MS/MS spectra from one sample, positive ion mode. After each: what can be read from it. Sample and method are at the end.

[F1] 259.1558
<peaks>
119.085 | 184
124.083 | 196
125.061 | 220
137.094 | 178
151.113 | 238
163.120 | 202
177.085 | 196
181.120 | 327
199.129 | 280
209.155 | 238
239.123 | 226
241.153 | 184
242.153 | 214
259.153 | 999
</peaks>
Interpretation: Tentative composition C13H23O5+. This scan alone may not settle the call. Much of the strong signal is not assigned to this ion. tR 152 s.

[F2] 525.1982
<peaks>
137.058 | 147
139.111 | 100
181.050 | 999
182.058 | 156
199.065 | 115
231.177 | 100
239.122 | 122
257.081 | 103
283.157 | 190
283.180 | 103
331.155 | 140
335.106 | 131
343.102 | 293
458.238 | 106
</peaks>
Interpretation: Tentative composition C25H33O12+. (p = 0.52). tR 191 s.

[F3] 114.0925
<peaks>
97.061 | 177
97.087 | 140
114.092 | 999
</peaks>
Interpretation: Ion formula C6H12NO+; adduct and structure open. This scan alone may not settle the call. tR 222 s.

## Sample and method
Organism or sample type: Homo sapiens
Acquired on: maXis
Study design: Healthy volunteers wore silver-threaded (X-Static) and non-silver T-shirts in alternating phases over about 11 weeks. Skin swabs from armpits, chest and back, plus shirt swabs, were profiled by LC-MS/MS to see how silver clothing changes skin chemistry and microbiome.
Run details: time: Week 11; material: skin swab, lower back; clinical group: healthy; method: reverse phase C18, positive ESI, Maxis Impact II
Dataset: Lululemon clothes study
